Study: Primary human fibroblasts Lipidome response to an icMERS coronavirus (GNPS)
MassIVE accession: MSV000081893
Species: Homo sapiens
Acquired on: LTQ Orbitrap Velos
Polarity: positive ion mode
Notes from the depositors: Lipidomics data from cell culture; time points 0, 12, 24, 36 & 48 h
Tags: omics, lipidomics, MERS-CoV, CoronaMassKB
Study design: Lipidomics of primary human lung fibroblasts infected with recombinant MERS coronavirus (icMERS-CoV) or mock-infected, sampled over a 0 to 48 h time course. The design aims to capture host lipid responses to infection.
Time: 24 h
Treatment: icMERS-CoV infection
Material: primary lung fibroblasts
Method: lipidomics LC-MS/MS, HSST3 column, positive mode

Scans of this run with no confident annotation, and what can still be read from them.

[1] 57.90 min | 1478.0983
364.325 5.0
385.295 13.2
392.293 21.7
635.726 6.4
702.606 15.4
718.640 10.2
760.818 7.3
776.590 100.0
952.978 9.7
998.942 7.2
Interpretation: Ion formula C82H156N2NaO14P2+; adduct and structure open. This ion alone may not settle the call. Much of the strong signal is not assigned to this ion.

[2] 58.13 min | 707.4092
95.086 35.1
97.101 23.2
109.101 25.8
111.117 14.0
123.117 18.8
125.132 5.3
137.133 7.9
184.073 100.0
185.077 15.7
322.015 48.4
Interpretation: Low-mass fragments fit 137.133 C10H17+, 125.132 C9H17+, 123.117 C9H15+, 111.117 C8H15+, 109.101 C8H13+, 97.101 C7H13+, 95.086 C7H11+.

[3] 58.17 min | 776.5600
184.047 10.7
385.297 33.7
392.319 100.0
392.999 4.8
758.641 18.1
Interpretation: Ion formula C45H79NO7P+; adduct and structure open. A better scan would help confirm this. (p = 0.97)

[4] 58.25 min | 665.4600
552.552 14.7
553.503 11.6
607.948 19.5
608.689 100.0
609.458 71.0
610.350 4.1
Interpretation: Tentative composition C42H64O4P+. What was isolated is the M+2 isotope of that ion.

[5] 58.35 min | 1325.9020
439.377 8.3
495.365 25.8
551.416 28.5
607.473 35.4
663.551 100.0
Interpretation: Tentative composition C84H127O8P2+. This ion alone may not settle the call. Much of the strong signal is not assigned to this ion.

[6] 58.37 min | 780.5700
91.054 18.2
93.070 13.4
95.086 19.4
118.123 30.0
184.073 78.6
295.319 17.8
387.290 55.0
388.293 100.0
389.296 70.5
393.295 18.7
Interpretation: Low-mass fragments fit 118.123 C6H16NO+, 95.086 C7H11+, 93.070 C7H9+, 91.054 C7H7+.

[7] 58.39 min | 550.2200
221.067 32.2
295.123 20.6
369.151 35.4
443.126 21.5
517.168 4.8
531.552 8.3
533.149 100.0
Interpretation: Reads as siloxane background ion. A better scan would help confirm this. (p = 0.93)

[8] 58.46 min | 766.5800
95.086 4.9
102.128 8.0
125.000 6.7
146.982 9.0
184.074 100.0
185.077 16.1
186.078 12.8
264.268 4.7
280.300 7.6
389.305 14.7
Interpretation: Tentative composition C44H81NO7P+. (p = 0.51).
Peak formulas, by exact mass: m/z 95.086 C7H11+ | m/z 102.128 C6H16N+ | m/z 125.000 C2H6O4P+ | m/z 184.074 C5H15NO4P+ | m/z 264.268 C18H34N+ | m/z 280.300 C19H38N+ | m/z 389.305 C25H41O3+

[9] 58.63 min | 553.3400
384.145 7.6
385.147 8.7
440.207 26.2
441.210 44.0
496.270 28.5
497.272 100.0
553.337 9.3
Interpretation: Ranked ion formulas (unconfirmed): C30H49O9+, score 0.20.

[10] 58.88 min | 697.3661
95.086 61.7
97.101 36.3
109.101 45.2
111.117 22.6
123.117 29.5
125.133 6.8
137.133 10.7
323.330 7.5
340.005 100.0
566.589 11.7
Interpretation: Low-mass fragments fit 137.133 C10H17+, 125.133 C9H17+, 123.117 C9H15+, 111.117 C8H15+, 109.101 C8H13+, 97.101 C7H13+, 95.086 C7H11+.

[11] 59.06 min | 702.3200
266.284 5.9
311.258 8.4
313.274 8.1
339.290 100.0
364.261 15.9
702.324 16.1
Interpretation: Ranked ion formulas (unconfirmed): C29H52NO18+, score 0.11.

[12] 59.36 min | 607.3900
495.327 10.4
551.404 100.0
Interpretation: Ion C38H56O4P+, likely [M+H]+ of C38H55O4P; structure open. A better scan would help confirm this. (p = 0.75).
Ranked candidates for C38H55O4P [M+H]+: 0.11 CC(C)(C)c1ccc(OP(=O)(Oc2ccc(C(C)(C)C)cc2C(C)(C)C)Oc2ccc(C(C)(C)C)cc2C(C)(C)C)cc1 (in silico) | 0.05 (2-tert-butylphenyl) bis(2,4-ditert-butylphenyl) phosphate, CC(C)(C)c1ccc(OP(=O)(Oc2ccccc2C(C)(C)C)Oc2ccc(C(C)(C)C)cc2C(C)(C)C)c(C(C)(C)C)c1 | 0.84 not listed

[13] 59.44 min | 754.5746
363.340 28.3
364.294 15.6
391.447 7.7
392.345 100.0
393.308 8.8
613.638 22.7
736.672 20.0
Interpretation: Ion formula C43H81NO7P+; adduct and structure open. A better scan would help confirm this. (p = 0.98)

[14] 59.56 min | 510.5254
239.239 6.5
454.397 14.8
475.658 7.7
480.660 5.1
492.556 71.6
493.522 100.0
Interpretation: Tentative composition C33H68NO2+. (p = 0.79)

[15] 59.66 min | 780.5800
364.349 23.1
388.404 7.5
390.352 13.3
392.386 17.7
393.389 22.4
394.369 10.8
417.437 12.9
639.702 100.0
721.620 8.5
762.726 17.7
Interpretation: Tentative composition C45H81NO7P+. What was isolated is the M+2 isotope of that ion.
